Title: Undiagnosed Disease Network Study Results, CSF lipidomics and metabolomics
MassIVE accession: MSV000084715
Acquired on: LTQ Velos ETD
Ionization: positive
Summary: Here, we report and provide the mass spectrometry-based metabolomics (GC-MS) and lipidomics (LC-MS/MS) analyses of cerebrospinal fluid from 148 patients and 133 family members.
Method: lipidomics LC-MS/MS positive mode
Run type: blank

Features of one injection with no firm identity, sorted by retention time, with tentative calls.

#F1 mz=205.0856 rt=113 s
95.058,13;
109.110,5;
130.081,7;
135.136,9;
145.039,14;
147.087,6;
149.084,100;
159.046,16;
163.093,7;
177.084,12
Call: Ion formula probably C12H13O3+. A better scan would help confirm this. Much of the strong signal is not assigned to this ion.

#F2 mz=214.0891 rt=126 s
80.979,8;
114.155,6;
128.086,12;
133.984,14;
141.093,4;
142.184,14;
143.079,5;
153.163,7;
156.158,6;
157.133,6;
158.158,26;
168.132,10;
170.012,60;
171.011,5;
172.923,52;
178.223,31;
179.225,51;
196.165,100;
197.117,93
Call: Ion formula probably C10H16NO2S+. A better scan would help confirm this. Much of the strong signal is not assigned to this ion.

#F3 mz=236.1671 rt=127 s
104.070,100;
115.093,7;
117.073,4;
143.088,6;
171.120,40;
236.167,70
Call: Tentative formulas, best first: C11H26NO2S+, score 0.72. The first would be C11H25NO2S as [M+H]+. If C11H26NO2S+: fragments: 171.120 C10H19S+, 143.088 C8H15S+, 117.073 C6H13S+, 104.070 C4H10NO2+.

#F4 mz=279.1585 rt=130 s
149.023,100 (C8H5O3+);
158.912,9;
180.894,8;
198.896,37;
229.923,15;
239.921,11
Call: Likely formula C16H22O4 ([M+H]+, ion C16H23O4+). A better scan would help confirm this. (p = 0.90).
Possible structures for C16H22O4 [M+H]+ (probability): Dibutyl phthalate, CCCCOC(=O)c1ccccc1C(=O)OCCCC: 0.13 | Diisobutyl phthalate, CC(C)COC(=O)c1ccccc1C(=O)OCC(C)C: 0.09 | Octyl hydrogen phthalate, CCCCCCCCOC(=O)c1ccccc1C(=O)O: 0.08 | not listed: 0.70

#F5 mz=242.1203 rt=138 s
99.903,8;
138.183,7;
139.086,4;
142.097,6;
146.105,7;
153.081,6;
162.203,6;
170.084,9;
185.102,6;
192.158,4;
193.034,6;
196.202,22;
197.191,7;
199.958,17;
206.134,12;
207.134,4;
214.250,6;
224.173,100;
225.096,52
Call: Ion formula probably C12H20NO2S+. A better scan would help confirm this. Much of the strong signal is not assigned to this ion.

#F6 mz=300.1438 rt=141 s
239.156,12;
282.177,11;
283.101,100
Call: Tentative formulas, best first: C18H22NOS+, score 0.17.

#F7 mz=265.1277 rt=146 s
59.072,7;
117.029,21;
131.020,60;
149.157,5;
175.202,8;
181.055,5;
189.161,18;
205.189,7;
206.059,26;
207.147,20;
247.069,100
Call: Composition C11H21O7+; not identified further. Another ion of the same compound would help confirm this. Much of the strong signal is not assigned to this ion.

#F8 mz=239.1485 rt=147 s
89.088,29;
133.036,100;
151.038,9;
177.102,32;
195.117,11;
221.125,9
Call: Composition C10H23O6+; not identified further. A better scan would help confirm this. Much of the strong signal is not assigned to this ion.

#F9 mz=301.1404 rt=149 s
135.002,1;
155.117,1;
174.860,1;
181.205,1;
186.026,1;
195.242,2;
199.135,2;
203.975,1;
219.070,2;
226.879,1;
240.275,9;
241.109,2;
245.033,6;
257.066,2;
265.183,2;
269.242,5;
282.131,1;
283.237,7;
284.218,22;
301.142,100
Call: Ion formula probably C16H22NaO4+. A better scan would help confirm this.

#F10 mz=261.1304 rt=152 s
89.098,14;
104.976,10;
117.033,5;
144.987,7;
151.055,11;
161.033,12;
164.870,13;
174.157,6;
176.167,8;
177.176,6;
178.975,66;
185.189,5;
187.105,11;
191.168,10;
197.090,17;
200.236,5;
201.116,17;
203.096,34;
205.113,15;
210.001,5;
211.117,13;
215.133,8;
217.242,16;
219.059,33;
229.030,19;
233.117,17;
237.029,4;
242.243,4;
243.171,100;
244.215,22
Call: Ion formula probably C10H22NaO6+. Another ion of the same compound would help confirm this. Much of the strong signal is not assigned to this ion.

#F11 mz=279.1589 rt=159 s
128.954,6;
149.023,100 (C8H5O3+);
220.970,5;
279.155,24
Call: Likely formula C16H22O4 ([M+H]+, ion C16H23O4+). Class: Benzene and substituted derivatives. A better scan would help confirm this. (p = 0.75)

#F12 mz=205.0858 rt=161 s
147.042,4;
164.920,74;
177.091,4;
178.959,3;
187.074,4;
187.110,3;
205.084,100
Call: Composition C12H13O3+; not identified further. A better scan would help confirm this.

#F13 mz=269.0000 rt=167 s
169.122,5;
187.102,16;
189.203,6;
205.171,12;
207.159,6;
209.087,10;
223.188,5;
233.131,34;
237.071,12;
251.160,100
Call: Likely salt cluster ion: C6H9O6Na4+. A better scan would help confirm this. (p = 0.95)

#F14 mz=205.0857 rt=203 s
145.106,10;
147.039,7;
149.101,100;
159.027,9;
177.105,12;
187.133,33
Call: Ion formula probably C12H13O3+. A better scan would help confirm this. Much of the strong signal is not assigned to this ion.

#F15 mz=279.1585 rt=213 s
149.023,100 (C8H5O3+);
279.158,13 (precursor)
Call: Likely formula C16H22O4 ([M+H]+, ion C16H23O4+). Class: Benzene and substituted derivatives. (p = 0.91).
Possible structures for C16H22O4 [M+H]+ (probability): Dibutyl phthalate, CCCCOC(=O)c1ccccc1C(=O)OCCCC: 0.30 | Diisobutyl phthalate, CC(C)COC(=O)c1ccccc1C(=O)OCC(C)C: 0.08 | MEHP, CCCCC(CC)COC(=O)c1ccccc1C(=O)O: 0.05 | Octyl hydrogen phthalate, CCCCCCCCOC(=O)c1ccccc1C(=O)O: 0.05 | not listed: 0.52

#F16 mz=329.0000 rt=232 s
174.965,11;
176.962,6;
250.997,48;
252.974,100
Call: Reads as metal adduct ion. (p = 0.55)
